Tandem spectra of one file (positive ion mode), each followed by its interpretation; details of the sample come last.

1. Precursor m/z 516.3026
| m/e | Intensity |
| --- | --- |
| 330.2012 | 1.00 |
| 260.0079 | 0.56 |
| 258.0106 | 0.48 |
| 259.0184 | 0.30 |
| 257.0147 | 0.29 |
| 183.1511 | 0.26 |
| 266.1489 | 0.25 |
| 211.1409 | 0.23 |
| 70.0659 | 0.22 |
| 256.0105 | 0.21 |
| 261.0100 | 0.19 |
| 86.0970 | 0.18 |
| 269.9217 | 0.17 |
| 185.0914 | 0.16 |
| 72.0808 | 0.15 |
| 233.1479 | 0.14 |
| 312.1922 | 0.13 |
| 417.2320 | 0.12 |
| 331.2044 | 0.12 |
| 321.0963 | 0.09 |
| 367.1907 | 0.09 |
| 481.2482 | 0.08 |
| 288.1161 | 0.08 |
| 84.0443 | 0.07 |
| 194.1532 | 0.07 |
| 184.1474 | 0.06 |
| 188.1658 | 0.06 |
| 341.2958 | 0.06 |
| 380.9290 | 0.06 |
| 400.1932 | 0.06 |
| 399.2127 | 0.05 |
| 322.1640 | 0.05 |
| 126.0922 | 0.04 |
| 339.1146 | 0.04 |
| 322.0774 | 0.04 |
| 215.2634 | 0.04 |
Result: Tentative composition C23H42N5O8+.
Annotated peaks: 70.0659 C4H8N+; 72.0808 C4H10N+; 84.0443 C4H6NO+; 86.0970 C5H12N+; 185.0914 C8H13N2O3+; 194.1532 C12H20NO+; 257.0147 C7H5N4O7+; 258.0106 C6H4N5O7+; 266.1489 C13H20N3O3+; 312.1922 C15H26N3O4+; 322.1640 C17H24NO5+; 330.2012 C15H28N3O5+; 399.2127 C19H31N2O7+

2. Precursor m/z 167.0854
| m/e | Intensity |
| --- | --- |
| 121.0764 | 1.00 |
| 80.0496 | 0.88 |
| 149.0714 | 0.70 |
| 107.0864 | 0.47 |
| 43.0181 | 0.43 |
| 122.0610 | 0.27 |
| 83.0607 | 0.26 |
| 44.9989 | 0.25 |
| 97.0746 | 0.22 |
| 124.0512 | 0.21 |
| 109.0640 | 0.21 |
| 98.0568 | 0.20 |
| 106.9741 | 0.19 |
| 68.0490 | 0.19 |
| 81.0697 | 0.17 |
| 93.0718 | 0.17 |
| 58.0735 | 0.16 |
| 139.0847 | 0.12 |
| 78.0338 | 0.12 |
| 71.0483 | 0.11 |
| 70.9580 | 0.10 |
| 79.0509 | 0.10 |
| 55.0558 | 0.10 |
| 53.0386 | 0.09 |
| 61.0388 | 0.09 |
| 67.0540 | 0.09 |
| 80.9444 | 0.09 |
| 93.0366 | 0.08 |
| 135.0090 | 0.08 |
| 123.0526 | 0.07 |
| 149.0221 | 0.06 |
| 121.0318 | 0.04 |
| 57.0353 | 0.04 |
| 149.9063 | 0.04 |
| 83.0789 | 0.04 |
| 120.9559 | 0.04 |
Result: Unassigned.

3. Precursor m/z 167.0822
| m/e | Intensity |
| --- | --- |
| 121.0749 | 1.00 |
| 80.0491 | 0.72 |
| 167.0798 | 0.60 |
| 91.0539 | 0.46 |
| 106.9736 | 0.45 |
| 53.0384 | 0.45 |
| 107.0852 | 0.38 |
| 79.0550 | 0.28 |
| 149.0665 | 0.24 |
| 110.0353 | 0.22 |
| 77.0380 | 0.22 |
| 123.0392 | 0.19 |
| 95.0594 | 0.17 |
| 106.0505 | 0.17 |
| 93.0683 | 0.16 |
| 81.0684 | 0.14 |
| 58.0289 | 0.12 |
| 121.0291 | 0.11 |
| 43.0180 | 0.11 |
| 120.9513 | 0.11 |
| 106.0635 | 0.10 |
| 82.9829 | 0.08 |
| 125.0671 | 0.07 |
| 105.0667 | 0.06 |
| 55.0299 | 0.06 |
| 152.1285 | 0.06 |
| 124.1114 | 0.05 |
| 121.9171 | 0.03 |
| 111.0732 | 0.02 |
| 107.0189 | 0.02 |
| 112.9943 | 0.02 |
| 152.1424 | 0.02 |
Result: By mass alone: 91.0539 C7H7+, 80.0491 C5H6N+, 58.0289 C2H4NO+, 53.0384 C4H5+, 43.0180 C2H3O+. Commonly read as 91.0539 (benzyl or tropylium), though other structures fit.

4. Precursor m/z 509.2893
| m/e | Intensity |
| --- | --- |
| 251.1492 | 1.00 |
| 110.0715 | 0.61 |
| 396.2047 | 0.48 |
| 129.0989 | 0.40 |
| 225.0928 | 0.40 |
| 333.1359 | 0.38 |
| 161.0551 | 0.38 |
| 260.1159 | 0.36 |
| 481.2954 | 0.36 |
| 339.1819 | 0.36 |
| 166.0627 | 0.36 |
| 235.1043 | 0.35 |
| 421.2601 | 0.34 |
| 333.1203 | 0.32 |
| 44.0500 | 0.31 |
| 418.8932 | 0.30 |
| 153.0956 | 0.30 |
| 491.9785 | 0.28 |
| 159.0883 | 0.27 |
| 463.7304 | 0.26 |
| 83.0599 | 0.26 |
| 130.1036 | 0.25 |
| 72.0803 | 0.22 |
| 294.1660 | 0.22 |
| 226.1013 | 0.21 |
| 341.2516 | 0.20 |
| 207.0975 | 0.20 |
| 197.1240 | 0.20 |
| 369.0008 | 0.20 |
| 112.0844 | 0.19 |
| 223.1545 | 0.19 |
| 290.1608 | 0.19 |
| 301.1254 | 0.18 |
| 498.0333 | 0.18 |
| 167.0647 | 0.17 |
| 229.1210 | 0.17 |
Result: By mass alone: 110.0715 C5H8N3+, 83.0599 C4H7N2+, 72.0803 C4H10N+. Commonly read as 110.0715 (histidine immonium), though other structures fit.

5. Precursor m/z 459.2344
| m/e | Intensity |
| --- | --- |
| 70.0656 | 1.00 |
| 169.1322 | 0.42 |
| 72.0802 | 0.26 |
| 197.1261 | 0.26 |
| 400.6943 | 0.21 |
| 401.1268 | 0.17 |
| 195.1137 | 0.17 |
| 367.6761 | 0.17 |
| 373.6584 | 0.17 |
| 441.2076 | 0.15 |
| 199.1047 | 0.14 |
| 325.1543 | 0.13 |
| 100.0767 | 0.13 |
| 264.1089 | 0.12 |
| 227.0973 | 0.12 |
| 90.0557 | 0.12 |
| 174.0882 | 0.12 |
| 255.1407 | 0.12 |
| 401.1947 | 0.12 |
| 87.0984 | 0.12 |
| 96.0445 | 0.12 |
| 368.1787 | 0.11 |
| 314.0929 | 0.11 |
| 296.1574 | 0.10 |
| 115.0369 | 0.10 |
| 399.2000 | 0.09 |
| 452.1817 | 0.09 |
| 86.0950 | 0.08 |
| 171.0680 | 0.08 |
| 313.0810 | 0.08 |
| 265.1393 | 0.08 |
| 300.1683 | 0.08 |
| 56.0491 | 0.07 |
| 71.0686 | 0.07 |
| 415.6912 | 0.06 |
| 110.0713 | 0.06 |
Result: By mass alone: 110.0713 C5H8N3+, 96.0445 C5H6NO+, 72.0802 C4H10N+, 56.0491 C3H6N+.

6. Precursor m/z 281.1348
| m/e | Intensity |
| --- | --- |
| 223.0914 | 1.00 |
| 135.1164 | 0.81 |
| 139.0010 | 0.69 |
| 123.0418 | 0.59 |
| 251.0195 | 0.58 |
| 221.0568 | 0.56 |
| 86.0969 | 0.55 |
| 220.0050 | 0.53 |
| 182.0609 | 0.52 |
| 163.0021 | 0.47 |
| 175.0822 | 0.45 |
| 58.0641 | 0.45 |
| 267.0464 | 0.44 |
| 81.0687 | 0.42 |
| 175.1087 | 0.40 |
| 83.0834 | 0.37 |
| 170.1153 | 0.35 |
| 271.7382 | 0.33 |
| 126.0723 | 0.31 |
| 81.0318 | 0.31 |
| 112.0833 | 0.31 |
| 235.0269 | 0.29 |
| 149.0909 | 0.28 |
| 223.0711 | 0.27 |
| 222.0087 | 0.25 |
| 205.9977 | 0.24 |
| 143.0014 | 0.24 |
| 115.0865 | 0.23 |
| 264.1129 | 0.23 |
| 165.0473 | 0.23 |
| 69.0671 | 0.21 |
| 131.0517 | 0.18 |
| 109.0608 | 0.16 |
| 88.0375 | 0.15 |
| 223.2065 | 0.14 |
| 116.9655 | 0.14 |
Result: By mass alone: 135.1164 C10H15+, 115.0865 C5H11N2O+.

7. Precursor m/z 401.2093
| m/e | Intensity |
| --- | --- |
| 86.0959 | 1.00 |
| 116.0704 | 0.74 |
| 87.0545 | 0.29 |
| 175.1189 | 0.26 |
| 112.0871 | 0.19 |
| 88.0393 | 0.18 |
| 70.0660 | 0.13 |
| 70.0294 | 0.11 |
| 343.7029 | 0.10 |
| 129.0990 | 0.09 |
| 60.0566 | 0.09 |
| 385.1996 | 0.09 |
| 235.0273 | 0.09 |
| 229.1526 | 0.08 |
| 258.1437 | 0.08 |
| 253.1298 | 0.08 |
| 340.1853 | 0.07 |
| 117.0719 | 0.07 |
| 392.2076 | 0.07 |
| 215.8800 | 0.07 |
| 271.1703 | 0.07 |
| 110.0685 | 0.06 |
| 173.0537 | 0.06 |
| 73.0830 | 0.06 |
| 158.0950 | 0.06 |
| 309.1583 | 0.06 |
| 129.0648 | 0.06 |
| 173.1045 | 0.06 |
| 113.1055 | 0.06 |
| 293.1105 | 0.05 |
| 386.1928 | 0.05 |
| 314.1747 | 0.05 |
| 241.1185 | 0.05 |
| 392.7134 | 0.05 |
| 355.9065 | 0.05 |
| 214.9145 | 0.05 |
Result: By mass alone: 116.0704 C5H10NO2+, 112.0871 C5H10N3+, 88.0393 C3H6NO2+, 86.0959 C5H12N+. Commonly read as 86.0959 (leucine or isoleucine immonium), though other structures fit.

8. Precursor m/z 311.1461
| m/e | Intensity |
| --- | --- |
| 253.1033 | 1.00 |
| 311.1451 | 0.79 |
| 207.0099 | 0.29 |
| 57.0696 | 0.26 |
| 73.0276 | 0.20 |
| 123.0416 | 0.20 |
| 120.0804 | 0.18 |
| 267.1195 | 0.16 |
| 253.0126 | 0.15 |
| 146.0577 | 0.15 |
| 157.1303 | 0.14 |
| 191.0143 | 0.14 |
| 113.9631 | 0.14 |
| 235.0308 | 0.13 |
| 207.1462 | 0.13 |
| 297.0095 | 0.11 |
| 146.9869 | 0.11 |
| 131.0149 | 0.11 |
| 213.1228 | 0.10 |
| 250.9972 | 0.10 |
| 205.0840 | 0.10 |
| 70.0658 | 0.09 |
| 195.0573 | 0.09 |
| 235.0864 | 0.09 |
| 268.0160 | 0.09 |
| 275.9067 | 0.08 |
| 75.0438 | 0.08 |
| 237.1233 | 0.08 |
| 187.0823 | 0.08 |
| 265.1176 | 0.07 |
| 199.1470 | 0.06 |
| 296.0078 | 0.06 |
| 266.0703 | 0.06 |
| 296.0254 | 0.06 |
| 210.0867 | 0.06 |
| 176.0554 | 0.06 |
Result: By mass alone: 120.0804 C8H10N+, 75.0438 C3H7O2+, 57.0696 C4H9+. Commonly read as 120.0804 (phenylalanine immonium), though other structures fit.

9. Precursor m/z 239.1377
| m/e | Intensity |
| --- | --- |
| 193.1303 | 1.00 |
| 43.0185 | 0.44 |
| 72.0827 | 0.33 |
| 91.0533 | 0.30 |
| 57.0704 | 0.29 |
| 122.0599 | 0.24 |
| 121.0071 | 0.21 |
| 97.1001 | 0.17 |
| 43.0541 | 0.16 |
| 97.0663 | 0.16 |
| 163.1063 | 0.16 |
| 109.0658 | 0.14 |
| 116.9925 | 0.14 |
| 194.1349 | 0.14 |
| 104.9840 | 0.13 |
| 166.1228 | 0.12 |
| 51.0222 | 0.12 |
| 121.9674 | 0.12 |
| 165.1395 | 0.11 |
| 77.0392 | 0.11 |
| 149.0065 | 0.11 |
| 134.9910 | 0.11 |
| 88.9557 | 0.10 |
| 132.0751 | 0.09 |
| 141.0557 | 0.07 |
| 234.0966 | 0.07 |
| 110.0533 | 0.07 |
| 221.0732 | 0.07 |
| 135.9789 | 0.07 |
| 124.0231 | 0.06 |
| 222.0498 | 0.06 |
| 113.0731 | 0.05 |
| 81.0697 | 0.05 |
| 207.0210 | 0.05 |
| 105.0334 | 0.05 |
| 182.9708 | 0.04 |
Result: By mass alone: 166.1228 C10H16NO+, 122.0599 C7H8NO+, 43.0541 C3H7+.

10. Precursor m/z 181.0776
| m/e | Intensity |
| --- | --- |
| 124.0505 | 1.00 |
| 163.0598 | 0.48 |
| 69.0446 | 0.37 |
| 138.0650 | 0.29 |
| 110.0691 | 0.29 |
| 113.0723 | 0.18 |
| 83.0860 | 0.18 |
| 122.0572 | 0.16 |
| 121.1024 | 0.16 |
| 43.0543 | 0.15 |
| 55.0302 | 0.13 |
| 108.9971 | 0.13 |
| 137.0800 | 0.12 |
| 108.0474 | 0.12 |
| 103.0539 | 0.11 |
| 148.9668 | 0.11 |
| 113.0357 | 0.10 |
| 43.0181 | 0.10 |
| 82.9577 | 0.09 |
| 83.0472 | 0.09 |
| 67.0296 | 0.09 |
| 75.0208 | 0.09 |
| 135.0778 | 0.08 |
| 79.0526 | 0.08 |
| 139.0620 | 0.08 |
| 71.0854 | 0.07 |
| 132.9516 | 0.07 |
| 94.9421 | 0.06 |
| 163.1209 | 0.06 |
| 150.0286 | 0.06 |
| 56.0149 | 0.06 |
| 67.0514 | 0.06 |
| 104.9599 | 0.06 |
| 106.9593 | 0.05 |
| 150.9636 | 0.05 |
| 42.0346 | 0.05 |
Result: By mass alone: 103.0539 C8H7+, 69.0446 C3H5N2+, 43.0543 C3H7+.

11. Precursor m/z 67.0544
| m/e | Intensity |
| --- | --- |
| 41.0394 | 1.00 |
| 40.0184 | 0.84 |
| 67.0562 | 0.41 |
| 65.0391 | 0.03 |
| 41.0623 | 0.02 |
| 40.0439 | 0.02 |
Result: Tentative composition C5H7+. The call may need more than this one scan.
Annotated peaks: 41.0394 C3H5+ (C2H2 lost)

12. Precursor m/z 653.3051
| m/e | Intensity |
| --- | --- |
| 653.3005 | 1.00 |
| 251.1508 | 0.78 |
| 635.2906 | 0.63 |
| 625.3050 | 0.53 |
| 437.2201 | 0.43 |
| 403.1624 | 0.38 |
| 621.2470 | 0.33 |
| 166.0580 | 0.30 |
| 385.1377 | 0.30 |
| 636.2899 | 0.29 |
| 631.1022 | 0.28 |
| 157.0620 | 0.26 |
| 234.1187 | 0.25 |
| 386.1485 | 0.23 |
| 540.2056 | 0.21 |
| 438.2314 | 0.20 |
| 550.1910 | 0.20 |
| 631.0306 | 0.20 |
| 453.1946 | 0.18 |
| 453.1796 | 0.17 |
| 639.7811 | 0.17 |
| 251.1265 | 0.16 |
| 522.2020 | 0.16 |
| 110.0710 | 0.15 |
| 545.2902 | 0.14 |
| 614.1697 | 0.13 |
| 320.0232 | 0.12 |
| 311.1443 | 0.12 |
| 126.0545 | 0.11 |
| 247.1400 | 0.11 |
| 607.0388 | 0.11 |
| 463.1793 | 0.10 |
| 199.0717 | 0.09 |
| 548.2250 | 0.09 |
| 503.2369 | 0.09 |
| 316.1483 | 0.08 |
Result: By mass alone: 126.0545 C6H8NO2+, 110.0710 C5H8N3+. Commonly read as 110.0710 (histidine immonium), though other structures fit.

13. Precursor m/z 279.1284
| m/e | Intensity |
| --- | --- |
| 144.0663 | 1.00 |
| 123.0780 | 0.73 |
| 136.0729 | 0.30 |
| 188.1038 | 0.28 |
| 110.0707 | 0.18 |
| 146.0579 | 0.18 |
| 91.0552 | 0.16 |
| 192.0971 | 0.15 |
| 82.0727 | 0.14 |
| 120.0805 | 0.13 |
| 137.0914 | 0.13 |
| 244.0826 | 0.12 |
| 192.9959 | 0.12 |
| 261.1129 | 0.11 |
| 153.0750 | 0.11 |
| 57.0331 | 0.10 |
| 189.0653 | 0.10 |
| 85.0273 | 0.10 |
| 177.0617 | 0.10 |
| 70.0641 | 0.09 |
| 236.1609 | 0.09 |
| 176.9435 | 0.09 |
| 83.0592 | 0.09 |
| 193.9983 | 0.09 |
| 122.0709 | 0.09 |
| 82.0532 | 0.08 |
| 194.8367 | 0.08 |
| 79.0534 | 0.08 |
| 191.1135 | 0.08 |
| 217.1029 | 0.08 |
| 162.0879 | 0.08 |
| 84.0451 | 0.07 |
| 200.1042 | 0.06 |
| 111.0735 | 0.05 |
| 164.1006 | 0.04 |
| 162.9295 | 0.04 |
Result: By mass alone: 122.0709 C6H8N3+, 120.0805 C8H10N+, 110.0707 C5H8N3+, 57.0331 C3H5O+. Commonly read as 110.0707 (histidine immonium), though other structures fit.

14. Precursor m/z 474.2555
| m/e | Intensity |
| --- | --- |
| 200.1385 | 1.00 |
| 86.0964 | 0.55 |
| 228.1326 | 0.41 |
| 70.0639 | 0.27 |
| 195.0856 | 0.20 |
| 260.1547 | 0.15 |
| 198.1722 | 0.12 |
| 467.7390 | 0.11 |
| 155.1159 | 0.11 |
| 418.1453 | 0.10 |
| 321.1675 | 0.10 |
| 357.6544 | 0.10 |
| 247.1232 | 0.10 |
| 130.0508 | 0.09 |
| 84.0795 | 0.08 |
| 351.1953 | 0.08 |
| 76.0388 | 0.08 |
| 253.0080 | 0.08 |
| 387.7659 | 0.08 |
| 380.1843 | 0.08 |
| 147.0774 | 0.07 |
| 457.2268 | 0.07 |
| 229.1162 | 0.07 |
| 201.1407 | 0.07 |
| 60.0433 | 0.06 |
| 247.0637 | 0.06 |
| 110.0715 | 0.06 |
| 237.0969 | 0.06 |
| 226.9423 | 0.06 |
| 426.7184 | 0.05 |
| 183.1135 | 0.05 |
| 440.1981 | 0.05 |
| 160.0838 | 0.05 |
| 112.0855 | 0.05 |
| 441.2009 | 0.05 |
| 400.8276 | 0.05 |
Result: Tentative composition C20H36N5O8+.
Annotated peaks: 76.0388 C2H6NO2+; 86.0964 C5H12N+; 110.0715 C5H8N3+; 195.0856 C7H15O6+; 200.1385 C9H18N3O2+; 247.1232 C17H15N2+; 253.0080 C9H5N2O7+; 321.1675 C16H23N3O4+•

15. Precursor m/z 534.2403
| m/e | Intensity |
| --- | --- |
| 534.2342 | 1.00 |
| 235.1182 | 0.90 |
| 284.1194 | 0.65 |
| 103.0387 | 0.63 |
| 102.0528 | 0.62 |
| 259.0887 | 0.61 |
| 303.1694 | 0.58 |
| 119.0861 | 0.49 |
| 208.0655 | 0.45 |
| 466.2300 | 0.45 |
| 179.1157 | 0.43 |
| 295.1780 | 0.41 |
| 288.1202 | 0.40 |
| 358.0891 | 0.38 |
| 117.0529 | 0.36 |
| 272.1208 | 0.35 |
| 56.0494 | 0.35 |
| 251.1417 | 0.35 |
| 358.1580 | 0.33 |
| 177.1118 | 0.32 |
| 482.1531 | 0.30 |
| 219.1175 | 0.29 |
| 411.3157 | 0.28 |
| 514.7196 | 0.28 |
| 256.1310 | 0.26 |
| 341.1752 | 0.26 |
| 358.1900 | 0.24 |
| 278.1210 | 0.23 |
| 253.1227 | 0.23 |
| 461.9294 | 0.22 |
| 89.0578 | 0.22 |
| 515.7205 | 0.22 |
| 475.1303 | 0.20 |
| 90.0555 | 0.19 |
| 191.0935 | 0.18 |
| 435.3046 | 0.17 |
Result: By mass alone: 103.0387 C4H7O3+, 56.0494 C3H6N+.

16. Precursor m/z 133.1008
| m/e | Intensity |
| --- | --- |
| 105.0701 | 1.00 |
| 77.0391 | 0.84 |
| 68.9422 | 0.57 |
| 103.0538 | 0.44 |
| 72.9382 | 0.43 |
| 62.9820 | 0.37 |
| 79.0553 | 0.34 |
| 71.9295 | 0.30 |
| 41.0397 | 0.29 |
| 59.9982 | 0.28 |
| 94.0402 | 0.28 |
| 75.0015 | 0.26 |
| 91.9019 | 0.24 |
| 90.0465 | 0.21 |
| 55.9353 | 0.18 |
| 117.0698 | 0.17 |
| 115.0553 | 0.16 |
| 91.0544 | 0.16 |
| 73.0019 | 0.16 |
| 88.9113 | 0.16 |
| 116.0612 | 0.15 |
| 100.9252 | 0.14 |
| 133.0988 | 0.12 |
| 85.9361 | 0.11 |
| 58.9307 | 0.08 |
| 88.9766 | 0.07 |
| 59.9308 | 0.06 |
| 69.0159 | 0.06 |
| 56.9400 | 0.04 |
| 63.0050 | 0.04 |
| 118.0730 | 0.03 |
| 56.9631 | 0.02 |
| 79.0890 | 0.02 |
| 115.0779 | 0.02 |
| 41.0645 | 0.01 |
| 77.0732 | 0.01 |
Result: Tentative composition C10H13+. The call may need more than this one scan.

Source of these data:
Sample origin: Homo sapiens
MS platform: 6545 Q-TOF LC/MS
Project: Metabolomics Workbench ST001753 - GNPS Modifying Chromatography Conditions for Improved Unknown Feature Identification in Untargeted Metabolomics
